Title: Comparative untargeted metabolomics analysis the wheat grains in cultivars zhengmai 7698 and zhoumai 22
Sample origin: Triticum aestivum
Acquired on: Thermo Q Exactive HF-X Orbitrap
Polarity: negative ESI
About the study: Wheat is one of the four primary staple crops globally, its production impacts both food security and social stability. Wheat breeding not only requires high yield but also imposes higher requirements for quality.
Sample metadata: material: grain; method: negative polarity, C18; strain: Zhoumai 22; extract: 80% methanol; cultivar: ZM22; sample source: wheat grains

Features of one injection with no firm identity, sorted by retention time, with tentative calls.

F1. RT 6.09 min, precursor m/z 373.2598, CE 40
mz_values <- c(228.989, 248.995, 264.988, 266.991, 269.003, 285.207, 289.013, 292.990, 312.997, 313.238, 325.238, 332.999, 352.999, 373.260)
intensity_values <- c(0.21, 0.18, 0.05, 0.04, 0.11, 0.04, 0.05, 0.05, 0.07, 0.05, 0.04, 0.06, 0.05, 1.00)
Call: No formula scored well. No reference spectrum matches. The spectrum may be mixed.

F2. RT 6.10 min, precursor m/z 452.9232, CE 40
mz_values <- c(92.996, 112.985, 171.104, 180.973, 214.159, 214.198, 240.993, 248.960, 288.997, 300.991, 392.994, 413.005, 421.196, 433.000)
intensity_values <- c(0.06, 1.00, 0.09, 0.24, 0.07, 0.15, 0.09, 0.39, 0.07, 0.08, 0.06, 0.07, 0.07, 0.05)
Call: Probably not a sample metabolite as such: salt cluster ion, C7H7O14Na6-. This scan alone may not settle the call. The spectrum may be mixed.

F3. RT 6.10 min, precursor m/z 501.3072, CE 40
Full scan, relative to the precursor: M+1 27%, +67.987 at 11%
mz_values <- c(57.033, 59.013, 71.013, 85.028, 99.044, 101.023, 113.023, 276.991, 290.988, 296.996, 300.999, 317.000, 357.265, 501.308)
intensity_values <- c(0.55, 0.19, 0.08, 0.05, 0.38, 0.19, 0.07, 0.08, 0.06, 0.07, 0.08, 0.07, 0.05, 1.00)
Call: No formula scored well. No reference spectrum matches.

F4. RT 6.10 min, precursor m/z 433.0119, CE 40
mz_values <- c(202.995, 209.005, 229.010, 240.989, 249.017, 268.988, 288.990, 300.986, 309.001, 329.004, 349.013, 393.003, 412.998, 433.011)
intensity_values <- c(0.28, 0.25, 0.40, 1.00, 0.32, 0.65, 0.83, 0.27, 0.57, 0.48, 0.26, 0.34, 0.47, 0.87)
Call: No formula scored well. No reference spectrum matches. The spectrum may be mixed.

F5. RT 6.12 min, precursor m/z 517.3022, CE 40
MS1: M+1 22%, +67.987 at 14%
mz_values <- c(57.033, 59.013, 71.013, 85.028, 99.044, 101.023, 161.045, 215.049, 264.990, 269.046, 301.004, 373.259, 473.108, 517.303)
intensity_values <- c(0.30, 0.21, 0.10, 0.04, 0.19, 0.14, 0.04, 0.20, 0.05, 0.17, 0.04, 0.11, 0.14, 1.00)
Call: No formula scored well. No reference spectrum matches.

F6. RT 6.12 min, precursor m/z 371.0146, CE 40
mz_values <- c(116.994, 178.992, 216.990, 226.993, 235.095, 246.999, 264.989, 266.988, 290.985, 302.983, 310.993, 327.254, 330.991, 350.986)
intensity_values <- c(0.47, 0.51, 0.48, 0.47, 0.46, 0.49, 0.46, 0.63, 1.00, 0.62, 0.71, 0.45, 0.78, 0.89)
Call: No formula scored well. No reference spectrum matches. The spectrum may be mixed.

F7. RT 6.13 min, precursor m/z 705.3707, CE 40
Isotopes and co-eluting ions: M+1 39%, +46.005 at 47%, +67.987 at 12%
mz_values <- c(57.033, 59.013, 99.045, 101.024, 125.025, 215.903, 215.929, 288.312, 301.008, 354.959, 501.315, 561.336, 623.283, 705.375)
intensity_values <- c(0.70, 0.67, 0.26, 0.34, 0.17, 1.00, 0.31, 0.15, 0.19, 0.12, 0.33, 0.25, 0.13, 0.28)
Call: No formula scored well. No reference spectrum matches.

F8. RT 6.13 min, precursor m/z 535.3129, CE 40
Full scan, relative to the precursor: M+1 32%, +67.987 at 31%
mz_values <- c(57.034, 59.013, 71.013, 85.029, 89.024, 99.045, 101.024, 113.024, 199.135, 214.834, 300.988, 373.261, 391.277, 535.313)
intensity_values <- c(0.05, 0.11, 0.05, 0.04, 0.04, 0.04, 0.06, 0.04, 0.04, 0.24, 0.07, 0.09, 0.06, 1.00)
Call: No formula scored well. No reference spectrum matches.

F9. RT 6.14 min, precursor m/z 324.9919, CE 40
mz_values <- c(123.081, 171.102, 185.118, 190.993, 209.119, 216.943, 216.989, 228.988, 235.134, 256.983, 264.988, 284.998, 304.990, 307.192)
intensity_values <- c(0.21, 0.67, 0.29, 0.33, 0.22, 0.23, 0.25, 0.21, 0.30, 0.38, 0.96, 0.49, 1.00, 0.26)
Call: No formula scored well. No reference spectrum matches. The spectrum may be mixed.

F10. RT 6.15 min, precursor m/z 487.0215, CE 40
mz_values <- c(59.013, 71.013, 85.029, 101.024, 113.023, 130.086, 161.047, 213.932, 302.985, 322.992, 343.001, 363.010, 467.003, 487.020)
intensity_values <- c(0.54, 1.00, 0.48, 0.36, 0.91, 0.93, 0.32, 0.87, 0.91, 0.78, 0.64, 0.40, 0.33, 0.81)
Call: No formula scored well. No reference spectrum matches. The spectrum may be mixed.

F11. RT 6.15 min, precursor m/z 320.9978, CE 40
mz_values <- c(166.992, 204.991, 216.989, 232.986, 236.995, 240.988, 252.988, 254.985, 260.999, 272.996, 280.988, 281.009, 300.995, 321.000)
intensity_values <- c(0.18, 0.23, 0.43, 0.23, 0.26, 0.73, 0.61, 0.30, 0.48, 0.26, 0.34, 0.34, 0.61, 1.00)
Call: Likely metal adduct ion. The spectrum may be mixed.

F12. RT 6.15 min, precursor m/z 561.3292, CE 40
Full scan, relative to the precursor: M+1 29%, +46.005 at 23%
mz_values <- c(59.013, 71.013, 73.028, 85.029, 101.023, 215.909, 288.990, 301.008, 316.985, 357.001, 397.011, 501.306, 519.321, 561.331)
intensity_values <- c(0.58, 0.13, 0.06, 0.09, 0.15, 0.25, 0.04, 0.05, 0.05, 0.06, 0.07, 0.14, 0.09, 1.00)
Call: Ranked ion formulas (unconfirmed): C23H54N4O5PS2- 0.16. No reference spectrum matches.

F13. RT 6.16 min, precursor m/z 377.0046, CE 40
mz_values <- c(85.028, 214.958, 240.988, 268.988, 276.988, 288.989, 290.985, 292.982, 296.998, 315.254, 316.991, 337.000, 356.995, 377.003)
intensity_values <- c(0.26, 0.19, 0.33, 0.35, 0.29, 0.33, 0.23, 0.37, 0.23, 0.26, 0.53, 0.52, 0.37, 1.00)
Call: Mass differences fit HF to 356.995. No formula scored well. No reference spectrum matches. The spectrum may be mixed.

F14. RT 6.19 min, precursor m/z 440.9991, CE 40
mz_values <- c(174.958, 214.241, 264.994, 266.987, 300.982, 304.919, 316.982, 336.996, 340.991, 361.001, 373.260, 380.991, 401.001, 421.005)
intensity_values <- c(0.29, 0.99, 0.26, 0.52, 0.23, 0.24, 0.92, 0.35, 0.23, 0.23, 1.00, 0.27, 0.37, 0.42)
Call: No formula scored well. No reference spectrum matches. The spectrum may be mixed.

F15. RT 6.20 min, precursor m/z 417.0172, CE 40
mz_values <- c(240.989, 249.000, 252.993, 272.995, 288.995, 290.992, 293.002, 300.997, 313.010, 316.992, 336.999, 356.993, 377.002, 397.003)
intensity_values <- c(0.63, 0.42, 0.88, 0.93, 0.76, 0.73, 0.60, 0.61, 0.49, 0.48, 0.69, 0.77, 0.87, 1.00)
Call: Mass differences fit C2H4O2 to 356.993. No formula scored well. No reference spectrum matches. The spectrum may be mixed.

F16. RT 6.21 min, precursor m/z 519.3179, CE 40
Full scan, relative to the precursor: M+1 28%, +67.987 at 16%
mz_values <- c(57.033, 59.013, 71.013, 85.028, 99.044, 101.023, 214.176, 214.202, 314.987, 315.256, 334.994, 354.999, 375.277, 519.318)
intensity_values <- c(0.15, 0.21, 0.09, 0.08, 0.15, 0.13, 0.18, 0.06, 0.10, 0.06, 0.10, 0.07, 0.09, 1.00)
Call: No formula scored well. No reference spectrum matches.

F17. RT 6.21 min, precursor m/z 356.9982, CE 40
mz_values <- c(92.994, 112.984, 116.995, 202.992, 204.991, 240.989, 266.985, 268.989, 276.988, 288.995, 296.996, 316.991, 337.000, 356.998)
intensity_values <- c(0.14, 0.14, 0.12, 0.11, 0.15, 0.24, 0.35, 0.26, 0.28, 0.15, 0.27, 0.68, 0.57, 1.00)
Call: Likely metal adduct ion. The spectrum may be mixed.

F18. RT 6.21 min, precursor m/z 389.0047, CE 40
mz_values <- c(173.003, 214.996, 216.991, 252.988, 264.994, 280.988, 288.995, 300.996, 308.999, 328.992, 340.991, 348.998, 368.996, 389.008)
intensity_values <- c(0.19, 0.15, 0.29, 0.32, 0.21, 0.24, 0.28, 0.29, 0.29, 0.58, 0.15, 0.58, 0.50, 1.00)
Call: Mass differences fit HF to 368.996. No formula scored well. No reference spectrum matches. The spectrum may be mixed.

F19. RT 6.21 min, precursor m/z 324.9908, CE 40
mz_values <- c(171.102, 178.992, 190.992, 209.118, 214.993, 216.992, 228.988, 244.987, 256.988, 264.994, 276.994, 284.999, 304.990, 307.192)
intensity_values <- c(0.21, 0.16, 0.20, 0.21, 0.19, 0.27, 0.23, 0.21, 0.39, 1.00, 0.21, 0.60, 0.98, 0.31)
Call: No formula scored well. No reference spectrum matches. The spectrum may be mixed.

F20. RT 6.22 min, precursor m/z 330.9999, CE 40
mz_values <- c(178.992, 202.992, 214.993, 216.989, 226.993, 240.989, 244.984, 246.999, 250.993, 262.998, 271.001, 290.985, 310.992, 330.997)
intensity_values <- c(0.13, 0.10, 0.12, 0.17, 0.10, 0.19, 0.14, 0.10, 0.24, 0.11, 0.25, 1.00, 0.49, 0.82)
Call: Likely metal adduct ion. The spectrum may be mixed.

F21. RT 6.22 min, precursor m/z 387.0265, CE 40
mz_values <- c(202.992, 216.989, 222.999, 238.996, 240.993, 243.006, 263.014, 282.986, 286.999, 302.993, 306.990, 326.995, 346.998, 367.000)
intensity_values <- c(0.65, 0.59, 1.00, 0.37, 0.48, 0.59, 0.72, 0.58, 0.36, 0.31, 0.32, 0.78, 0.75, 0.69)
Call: Likely metal adduct ion. The spectrum may be mixed.

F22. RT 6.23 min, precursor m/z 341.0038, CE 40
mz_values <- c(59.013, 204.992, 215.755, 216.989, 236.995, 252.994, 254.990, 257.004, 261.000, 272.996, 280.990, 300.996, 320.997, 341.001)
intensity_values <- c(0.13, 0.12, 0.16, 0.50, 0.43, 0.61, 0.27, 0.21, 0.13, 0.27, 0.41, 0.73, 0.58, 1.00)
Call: No formula scored well. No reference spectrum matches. The spectrum may be mixed.

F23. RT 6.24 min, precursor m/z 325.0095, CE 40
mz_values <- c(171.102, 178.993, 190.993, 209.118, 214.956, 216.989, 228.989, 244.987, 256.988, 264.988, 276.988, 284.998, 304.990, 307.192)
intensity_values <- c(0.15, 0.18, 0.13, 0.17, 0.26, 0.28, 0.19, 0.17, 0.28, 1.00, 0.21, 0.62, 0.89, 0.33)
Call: No formula scored well. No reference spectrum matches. The spectrum may be mixed.

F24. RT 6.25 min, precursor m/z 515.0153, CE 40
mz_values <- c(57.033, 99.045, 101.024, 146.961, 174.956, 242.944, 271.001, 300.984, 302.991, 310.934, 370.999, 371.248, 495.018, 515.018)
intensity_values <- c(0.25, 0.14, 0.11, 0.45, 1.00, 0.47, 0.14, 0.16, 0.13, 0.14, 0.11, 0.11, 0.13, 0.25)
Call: No formula scored well. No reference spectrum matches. The spectrum may be mixed.

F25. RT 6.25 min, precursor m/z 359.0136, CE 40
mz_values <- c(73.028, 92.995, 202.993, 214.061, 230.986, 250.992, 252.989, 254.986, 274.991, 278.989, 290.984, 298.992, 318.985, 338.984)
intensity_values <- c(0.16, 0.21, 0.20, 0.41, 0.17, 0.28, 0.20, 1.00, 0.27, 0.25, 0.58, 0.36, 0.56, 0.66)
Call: No formula scored well. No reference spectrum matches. The spectrum may be mixed.

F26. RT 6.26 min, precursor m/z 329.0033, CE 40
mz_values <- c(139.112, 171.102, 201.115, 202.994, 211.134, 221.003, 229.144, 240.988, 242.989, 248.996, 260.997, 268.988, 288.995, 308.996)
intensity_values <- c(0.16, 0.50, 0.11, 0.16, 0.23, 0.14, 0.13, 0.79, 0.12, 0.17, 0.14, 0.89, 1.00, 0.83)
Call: No formula scored well. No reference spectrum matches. The spectrum may be mixed.

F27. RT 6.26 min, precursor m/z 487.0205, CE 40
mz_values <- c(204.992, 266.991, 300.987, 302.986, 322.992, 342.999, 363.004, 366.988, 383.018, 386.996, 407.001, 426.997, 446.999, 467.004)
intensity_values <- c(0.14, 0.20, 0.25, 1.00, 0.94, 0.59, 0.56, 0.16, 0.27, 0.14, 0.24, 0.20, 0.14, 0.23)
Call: No formula scored well. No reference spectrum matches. The spectrum may be mixed.

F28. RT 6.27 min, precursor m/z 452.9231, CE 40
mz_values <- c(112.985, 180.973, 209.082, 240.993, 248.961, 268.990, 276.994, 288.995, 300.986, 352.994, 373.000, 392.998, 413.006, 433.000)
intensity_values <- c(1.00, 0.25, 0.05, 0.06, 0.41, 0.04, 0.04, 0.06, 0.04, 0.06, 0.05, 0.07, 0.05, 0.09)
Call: Probably not a sample metabolite as such: salt cluster ion, C7H7O14Na6-. The spectrum may be mixed.

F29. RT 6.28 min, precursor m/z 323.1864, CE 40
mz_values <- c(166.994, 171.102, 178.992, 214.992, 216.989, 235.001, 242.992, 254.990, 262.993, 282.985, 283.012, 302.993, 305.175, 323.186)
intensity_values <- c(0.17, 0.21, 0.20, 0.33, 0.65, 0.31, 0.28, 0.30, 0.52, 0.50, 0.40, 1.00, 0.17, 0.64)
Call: Best ion formula, uncertain: C18H27O5-. This ion alone may not settle the call. Some main peaks are unassigned, so the spectrum may be mixed. The spectrum may be mixed.
